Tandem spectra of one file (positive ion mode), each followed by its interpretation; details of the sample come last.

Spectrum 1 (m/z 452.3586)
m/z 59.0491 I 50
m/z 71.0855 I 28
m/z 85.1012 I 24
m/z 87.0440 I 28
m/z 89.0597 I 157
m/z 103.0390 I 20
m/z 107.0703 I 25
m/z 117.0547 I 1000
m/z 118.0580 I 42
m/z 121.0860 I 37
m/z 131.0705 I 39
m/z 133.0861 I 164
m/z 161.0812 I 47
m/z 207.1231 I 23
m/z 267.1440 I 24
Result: [M+NH4]+ of C23H46O7; a weak lead is CCCCCCCCCCCCOCCOCCOCCOCCOCC(=O)OC or something close to it. Likely class: Carboxylic acids and derivatives. Estimated probability 0.62. RT 1213 s.
Candidates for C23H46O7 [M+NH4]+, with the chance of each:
CCCCCCCCCCCCOCCOCCOCCOCCOCC(=O)OC (0.62)
CCCCCCCCCCCCOCCOCCOCCOCCOCCC(=O)O (0.04)
not listed (0.34)
Fragment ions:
59.0491 C3H7O+
89.0597 C4H9O2+
117.0547 C5H9O3+
133.0861 C6H13O3+
161.0812 C7H13O4+

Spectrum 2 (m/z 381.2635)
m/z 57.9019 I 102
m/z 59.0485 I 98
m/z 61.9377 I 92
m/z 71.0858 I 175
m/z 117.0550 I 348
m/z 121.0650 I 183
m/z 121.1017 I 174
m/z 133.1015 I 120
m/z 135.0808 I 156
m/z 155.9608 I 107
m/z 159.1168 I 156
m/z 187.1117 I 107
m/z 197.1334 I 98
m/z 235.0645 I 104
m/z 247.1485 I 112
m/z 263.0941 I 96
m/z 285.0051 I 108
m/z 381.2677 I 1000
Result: Best ion formula, uncertain: C22H37O5+. Estimated probability 0.64. RT 1228 s.
Fragment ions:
59.0485 C3H7O+
71.0858 C5H11+
117.0550 C5H9O3+
121.0650 C8H9O+
121.1017 C9H13+
133.1015 C10H13+
135.0808 C9H11O+
159.1168 C12H15+
187.1117 C13H15O+
197.1334 C15H17+
381.2677 C22H37O5+ precursor

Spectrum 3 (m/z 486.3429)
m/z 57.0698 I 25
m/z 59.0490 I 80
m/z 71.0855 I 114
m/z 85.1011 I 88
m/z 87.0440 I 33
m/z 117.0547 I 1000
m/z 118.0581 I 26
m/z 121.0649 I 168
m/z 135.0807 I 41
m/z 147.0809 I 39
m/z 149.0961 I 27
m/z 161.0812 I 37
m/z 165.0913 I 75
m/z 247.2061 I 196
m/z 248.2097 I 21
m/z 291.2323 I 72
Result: [M+NH4]+ of C26H44O7; a weak lead is CCCCCCCCCc1ccc(OCCOCCOCCOCCOCC(=O)OC)cc1 or something close to it. Estimated probability 0.52. RT 1219 s.
Candidates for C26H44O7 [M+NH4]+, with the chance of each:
CCCCCCCCCc1ccc(OCCOCCOCCOCCOCC(=O)OC)cc1 (0.27)
not listed (0.73)
Fragment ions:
59.0490 C3H7O+
71.0855 C5H11+
85.1011 C6H13+
117.0547 C5H9O3+
121.0649 C8H9O+
135.0807 C9H11O+
165.0913 C10H13O2+
247.2061 C17H27O+
291.2323 C19H31O2+

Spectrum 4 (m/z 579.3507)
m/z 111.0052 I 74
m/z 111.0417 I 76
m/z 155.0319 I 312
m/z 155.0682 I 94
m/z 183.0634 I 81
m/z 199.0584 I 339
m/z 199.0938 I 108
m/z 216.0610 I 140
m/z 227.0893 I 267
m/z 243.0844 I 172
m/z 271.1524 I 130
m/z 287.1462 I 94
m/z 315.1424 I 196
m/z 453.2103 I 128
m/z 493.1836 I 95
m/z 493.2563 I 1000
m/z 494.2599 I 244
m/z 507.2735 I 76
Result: Best ion formula, uncertain: C30H52NaO9+. Another ion of the same compound would help confirm this. Estimated probability 0.73. RT 1213 s.
Fragment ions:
111.0052 C3H4NaO3+
111.0417 C4H8NaO2+
155.0319 C5H8NaO4+
155.0682 C6H12NaO3+
183.0634 C7H12NaO4+
199.0584 C7H12NaO5+
199.0938 C8H16NaO4+
227.0893 C9H16NaO5+
243.0844 C9H16NaO6+
271.1524 C12H24NaO5+
287.1462 C12H24NaO6+
315.1424 C13H24NaO7+
453.2103 C21H34NaO9+

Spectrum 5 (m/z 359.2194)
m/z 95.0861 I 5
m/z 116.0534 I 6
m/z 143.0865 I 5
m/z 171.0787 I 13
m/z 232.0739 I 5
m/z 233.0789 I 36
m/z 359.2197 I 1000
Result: C20H32NaO4+; most likely C20H32O4 as [M+Na]+. No structure assigned. Estimated probability 0.72. RT 1230 s.
Fragment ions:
95.0861 C7H11+
143.0865 C11H11+
171.0787 C10H12NaO+
233.0789 C11H14NaO4+
359.2197 C20H32NaO4+ precursor

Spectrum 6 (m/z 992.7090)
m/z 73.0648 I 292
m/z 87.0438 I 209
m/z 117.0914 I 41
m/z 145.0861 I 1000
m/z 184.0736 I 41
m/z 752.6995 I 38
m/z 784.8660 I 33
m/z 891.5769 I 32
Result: Low-mass fragments fit 145.0861 C7H13O3+, 87.0438 C4H7O2+, 73.0648 C4H9O+. RT 1234 s.

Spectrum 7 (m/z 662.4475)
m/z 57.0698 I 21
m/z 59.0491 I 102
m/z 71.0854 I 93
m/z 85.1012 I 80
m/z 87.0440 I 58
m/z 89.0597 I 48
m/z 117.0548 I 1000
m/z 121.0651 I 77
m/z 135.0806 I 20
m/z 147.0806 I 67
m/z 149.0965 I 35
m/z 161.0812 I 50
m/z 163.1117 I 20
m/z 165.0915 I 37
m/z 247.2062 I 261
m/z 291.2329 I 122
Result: [M+NH4]+ of C34H60O11; a weak lead is CCCCCCCCCc1ccc(OCCOCCOCCOCCOCCOCCOCCOCCOCC(=O)OC)cc1 or something close to it. Estimated probability 0.53. RT 1206 s.
Candidates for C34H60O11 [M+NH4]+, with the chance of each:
CCCCCCCCCc1ccc(OCCOCCOCCOCCOCCOCCOCCOCCOCC(=O)OC)cc1 (0.40)
CCCCCCCCCc1ccc(OCCOCCOCCOCCOCCOCCOCCOCCOCCC(=O)O)cc1 (0.05)
CCC(C)(C)CC(C)(C)c1ccc(OCCOCCOCCOCCOCCOCCOCCOCCOCC(=O)OC)cc1 (in silico) (0.03)
not listed (0.52)
Fragment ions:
59.0491 C3H7O+
71.0854 C5H11+
85.1012 C6H13+
87.0440 C4H7O2+
89.0597 C4H9O2+
117.0548 C5H9O3+
121.0651 C8H9O+
147.0806 C10H11O+
161.0812 C7H13O4+
247.2062 C17H27O+
291.2329 C19H31O2+

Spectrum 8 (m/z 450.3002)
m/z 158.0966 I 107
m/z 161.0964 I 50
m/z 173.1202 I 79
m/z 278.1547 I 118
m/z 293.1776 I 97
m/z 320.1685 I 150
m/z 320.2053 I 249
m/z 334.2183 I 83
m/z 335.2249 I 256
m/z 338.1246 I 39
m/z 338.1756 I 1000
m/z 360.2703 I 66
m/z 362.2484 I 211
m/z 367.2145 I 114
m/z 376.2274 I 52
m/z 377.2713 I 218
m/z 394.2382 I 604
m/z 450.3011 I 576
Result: C29H40NO3+; most likely C29H39NO3 as [M+H]+. No structure assigned. Estimated probability 0.73. RT 1204 s.
Fragment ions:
158.0966 C11H12N+
161.0964 C11H13O+
278.1547 C19H20NO+
335.2249 C23H29NO+•
338.1756 C21H24NO3+
362.2484 C25H32NO+ (C4H8O2 lost)
367.2145 C23H29NO3+•
376.2274 C25H30NO2+ (C4H10O lost)
377.2713 C26H35NO+•
394.2382 C25H32NO3+ (C4H8 lost)
450.3011 C29H40NO3+ precursor

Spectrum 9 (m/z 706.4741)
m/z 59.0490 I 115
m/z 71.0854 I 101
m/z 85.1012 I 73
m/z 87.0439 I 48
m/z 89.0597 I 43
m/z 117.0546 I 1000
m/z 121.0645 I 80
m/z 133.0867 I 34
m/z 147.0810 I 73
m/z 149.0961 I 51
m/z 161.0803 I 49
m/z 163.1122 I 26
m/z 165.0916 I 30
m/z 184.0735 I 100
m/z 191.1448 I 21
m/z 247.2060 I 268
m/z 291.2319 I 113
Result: Tentatively CCCCCCCCCc1ccc(OCCOCCOCCOCCOCCOCCOCCOCCOCCOCC(=O)OC)cc1 (C36H64O12, [M+NH4]+). Likely class: Phenol ethers. Estimated probability 0.63. RT 1204 s.
Candidates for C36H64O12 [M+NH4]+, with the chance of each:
CCCCCCCCCc1ccc(OCCOCCOCCOCCOCCOCCOCCOCCOCCOCC(=O)OC)cc1 (0.63)
CCCCCCCCCc1ccc(OCCOCCOCCOCCOCCOCCOCCOCCOCCOCCC(=O)O)cc1 (0.06)
not listed (0.31)
Fragment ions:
59.0490 C3H7O+
71.0854 C5H11+
85.1012 C6H13+
87.0439 C4H7O2+
89.0597 C4H9O2+
117.0546 C5H9O3+
121.0645 C8H9O+
147.0810 C10H11O+
149.0961 C10H13O+
161.0803 C7H13O4+
184.0735 C9H12O4+•
247.2060 C17H27O+
291.2319 C19H31O2+

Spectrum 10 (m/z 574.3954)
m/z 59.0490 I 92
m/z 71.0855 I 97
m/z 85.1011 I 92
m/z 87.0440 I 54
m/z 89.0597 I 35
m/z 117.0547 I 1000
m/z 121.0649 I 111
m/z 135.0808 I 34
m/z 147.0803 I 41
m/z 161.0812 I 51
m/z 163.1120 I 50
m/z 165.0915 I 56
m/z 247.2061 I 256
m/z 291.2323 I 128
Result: [M+NH4]+ of C30H52O9; a weak lead is CCCCCCCCCc1ccc(OCCOCCOCCOCCOCCOCCOCC(=O)OC)cc1 or something close to it. Likely class: Phenol ethers. Estimated probability 0.53. RT 1210 s.
Candidates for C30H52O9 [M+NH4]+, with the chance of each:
CCCCCCCCCc1ccc(OCCOCCOCCOCCOCCOCCOCC(=O)OC)cc1 (0.41)
CCCCCCCCCc1ccc(OCCOCCOCCOCCOCCOCCOCCC(=O)O)cc1 (0.19)
not listed (0.40)
Fragment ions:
59.0490 C3H7O+
71.0855 C5H11+
85.1011 C6H13+
87.0440 C4H7O2+
117.0547 C5H9O3+
121.0649 C8H9O+
147.0803 C10H11O+
161.0812 C7H13O4+
163.1120 C11H15O+
165.0915 C10H13O2+
247.2061 C17H27O+
291.2323 C19H31O2+

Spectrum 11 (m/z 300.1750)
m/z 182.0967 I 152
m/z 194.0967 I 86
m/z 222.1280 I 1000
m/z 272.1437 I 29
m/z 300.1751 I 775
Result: C22H22N+; most likely C22H21N as [M+H]+. No structure assigned. Estimated probability 0.86. RT 1241 s.
Fragment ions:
182.0967 C13H12N+
194.0967 C14H12N+
222.1280 C16H16N+ (C6H6 lost)
300.1751 C22H22N+ precursor

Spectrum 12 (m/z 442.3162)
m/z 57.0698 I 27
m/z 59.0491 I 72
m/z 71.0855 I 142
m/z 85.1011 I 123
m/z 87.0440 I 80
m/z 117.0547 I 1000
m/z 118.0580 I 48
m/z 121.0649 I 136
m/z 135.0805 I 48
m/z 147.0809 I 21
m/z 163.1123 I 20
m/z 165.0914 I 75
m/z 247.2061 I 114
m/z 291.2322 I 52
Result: [M+NH4]+ of C24H40O6; a weak lead is CCCCCCCCCc1ccc(OCCOCCOCCOCC(=O)OC)cc1 or something close to it. Likely class: Phenol ethers. Estimated probability 0.52. RT 1221 s.
Candidates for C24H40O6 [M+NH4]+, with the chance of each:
CCCCCCCCCc1ccc(OCCOCCOCCOCC(=O)OC)cc1 (0.43)
CCCCCCC(C)(C)c1ccc(OCCOCCOCCOCC(=O)OC)cc1 (in silico) (0.04)
not listed (0.53)
Fragment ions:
59.0491 C3H7O+
71.0855 C5H11+
85.1011 C6H13+
87.0440 C4H7O2+
117.0547 C5H9O3+
121.0649 C8H9O+
135.0805 C9H11O+
165.0914 C10H13O2+
247.2061 C17H27O+
291.2322 C19H31O2+

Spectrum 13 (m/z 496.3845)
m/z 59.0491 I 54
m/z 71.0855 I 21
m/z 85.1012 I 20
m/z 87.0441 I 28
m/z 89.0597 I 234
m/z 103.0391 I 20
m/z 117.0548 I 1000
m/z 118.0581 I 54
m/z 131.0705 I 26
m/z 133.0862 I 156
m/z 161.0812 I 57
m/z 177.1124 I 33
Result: Likely CCCCCCCCCCCCOCCOCCOCCOCCOCCOCC(=O)OC or a close isomer (C25H50O8, [M+NH4]+). Likely class: Carboxylic acids and derivatives. Estimated probability 0.72. RT 1205 s.
Candidates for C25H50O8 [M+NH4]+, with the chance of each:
CCCCCCCCCCCCOCCOCCOCCOCCOCCOCC(=O)OC (0.72)
not listed (0.28)
Fragment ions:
59.0491 C3H7O+
89.0597 C4H9O2+
117.0548 C5H9O3+
133.0862 C6H13O3+
161.0812 C7H13O4+

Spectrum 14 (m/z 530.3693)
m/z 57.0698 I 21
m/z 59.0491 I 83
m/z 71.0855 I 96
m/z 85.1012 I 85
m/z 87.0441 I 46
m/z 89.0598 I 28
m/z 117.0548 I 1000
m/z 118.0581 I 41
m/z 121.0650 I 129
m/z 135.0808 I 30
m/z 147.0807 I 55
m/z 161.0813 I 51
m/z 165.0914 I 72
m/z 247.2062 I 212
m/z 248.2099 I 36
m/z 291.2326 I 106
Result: [M+NH4]+ of C28H48O8; a weak lead is CCCCCCCCCc1ccc(OCCOCCOCCOCCOCCOCC(=O)OC)cc1 or something close to it. Estimated probability 0.51. RT 1215 s.
Candidates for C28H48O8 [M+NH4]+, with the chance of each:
CCCCCCCCCc1ccc(OCCOCCOCCOCCOCCOCC(=O)OC)cc1 (0.27)
CCCCCCC(C)(C)c1ccc(OCCOCCOCCOCCOCCOCC(=O)OC)cc1 (in silico) (0.09)
not listed (0.64)
Fragment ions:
59.0491 C3H7O+
71.0855 C5H11+
85.1012 C6H13+
87.0441 C4H7O2+
117.0548 C5H9O3+
121.0650 C8H9O+
147.0807 C10H11O+
161.0813 C7H13O4+
165.0914 C10H13O2+
247.2062 C17H27O+
291.2326 C19H31O2+

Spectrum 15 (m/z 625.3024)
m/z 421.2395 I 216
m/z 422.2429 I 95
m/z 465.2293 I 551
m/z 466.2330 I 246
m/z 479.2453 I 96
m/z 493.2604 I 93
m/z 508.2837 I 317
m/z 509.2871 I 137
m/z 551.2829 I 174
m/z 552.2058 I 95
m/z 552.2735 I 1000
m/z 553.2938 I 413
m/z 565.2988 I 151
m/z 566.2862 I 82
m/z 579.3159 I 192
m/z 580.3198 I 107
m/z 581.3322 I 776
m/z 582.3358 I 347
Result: C36H41N4O6+; most likely C36H40N4O6 as [M+H]+. No structure assigned. Likely class: Tetrapyrroles and derivatives. Estimated probability 0.79. RT 1208 s.
Candidates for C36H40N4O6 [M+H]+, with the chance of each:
C=CC1=C(C)C2=NC1=CC1=NC(=CC3=C(C)C(=C(O)O)C(=N3)C(CC(=O)OCC)=C3NC(=C2)C(C)C3CCC(=O)O)C(CC)=C1C (0.08)
CCC1=C(C)C2=CC3=C(C=CO)C(C)(O)C(=CC4=NC(=CC5=NC(=CC1=N2)C(C)=C5CCC(=O)OC)C(CCC(=O)OC)=C4C)N3 (0.06)
not listed (0.86)
Fragment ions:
421.2395 C28H29N4+
465.2293 C29H29N4O2+
479.2453 C30H31N4O2+
493.2604 C31H33N4O2+
552.2735 C35H38NO5+ (CH3N3O lost)

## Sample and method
Source given for the study: environmental samples
Instrument: Q Exactive
Preparation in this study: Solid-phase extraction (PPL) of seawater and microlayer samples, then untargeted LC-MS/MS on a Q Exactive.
Material: total organic matter
Setting: seaspray mesocosm
Extract: solid-phase extraction (PPL)
Title: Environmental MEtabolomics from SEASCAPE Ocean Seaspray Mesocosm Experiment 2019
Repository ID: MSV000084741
